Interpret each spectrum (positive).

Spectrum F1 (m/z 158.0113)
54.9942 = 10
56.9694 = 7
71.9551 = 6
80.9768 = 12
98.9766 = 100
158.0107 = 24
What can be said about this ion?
Reads as inorganic or metal-containing ion. (p = 0.80). RT 1.2 min.

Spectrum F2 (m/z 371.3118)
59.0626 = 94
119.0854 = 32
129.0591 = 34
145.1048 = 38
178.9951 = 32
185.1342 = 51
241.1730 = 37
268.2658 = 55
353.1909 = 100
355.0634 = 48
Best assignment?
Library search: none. Formula: undetermined. Fragments with one fitting formula: 119.0854 C9H11+. RT 1.2 min.

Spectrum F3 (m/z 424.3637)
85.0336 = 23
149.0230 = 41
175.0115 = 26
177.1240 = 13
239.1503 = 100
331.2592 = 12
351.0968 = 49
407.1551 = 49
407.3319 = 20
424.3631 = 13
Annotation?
[M+NH4]+ of C22H46O6; probably Laureth-5, CCCCCCCCCCCCOCCOCCOCCOCCOCCO or a near isomer. RT 1.3 min.

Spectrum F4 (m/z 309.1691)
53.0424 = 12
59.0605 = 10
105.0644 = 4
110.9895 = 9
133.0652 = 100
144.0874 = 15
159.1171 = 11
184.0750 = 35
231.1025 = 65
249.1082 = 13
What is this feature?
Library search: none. Formula: undetermined. Fragments with one fitting formula: 159.1171 C12H15+, 59.0605 C2H7N2+. RT 1.4 min.

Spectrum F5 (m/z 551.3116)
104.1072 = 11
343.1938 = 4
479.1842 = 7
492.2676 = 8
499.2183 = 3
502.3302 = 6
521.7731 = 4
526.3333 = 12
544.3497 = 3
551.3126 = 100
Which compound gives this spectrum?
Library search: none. Formula: undetermined. Fragments with one fitting formula: 104.1072 C5H14NO+. Commonly read as 104.1072 (choline), though other structures fit. RT 1.4 min.

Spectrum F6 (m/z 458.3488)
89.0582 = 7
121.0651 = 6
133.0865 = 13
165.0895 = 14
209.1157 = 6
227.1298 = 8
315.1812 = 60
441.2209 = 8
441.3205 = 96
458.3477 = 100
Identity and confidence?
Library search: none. Formula candidates: C25H48NO6+ (score 0.59, explains 47%). The first would be C25H44O6 as [M+NH4]+. Assuming C25H48NO6+: assigned ions: 441.3205 C25H45O6+, 315.1812 C16H27O6+, 121.0651 C8H9O+. RT 1.6 min.

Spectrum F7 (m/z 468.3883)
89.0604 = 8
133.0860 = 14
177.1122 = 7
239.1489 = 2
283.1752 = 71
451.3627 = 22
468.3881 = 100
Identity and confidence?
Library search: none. Formula: undetermined. Mass differences fit NH3 to 451.3627. Fragments with one fitting formula: 89.0604 C4H9O2+. RT 1.8 min.

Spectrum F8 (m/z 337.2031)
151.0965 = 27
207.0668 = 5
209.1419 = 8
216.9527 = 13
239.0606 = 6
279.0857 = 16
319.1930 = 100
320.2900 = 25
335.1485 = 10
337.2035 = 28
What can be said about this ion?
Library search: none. Formula candidates: C20H25N4O+ (score 0.09, explains 20%). Mass differences fit H2O to 319.1930. RT 2.0 min.

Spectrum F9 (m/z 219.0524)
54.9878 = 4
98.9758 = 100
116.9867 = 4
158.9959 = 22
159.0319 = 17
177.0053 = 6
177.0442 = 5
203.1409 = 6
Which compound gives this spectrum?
Reads as metal adduct ion. (p = 0.60). RT 2.0 min.

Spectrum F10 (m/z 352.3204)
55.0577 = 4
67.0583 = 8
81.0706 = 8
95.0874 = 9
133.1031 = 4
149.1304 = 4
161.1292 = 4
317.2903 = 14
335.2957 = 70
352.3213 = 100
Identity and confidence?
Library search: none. Formula candidates: C22H42NO2+ (score 0.67, explains 31%). The first would be C22H41NO2 as [M+H]+. Assuming C22H42NO2+: main product ions: 335.2957 C22H39O2+, 81.0706 C6H9+. Mass differences fit NH3 to 335.2957. RT 2.2 min.

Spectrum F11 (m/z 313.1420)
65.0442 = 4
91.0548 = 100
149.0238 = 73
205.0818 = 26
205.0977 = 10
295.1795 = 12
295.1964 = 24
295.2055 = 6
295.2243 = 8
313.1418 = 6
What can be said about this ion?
[M+H]+ of C19H20O4; a weak lead is Benzyl butyl phthalate, CCCCOC(=O)c1ccccc1C(=O)OCc1ccccc1 or something close to it. This scan alone may not settle the call. (p = 0.66). RT 2.2 min.
Peak formulas, by exact mass: 91.0548: C7H7+; 149.0238: C8H5O3+; 313.1418: precursor
Chance of each structure for C19H20O4 [M+H]+: Benzyl butyl phthalate, CCCCOC(=O)c1ccccc1C(=O)OCc1ccccc1 66%; other 34%

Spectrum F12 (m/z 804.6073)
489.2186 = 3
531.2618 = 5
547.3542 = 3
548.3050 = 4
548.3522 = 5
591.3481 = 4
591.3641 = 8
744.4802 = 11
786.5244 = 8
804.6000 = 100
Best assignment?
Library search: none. Formula: undetermined. RT 2.2 min.

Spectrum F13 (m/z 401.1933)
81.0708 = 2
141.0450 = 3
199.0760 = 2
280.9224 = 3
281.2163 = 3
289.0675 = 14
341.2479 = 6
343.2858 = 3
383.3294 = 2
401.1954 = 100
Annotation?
Ion C21H30NaO6+, likely [M+Na]+ of C21H30O6; structure open. RT 2.3 min.

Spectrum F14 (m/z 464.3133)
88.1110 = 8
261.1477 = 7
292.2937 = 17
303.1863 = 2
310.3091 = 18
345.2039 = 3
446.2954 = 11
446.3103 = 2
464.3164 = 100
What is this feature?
The ion is C23H47NO6P+. This scan alone may not settle the call. RT 2.3 min.

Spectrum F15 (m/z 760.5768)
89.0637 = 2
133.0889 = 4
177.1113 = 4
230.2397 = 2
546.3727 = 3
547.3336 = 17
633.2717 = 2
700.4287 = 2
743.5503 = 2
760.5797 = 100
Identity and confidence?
Best ion formula, uncertain: C38H82NO13+. This spectrum alone may not be enough to confirm it. (p = 0.58). RT 2.3 min.
Peak formulas, by exact mass: 547.3336: C24H51O13+; 743.5503: C38H79O13+ loss of NH3; 760.5797: precursor

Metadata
This injection: run type: pooled QC; method: reversed phase LC-QTOF
Study: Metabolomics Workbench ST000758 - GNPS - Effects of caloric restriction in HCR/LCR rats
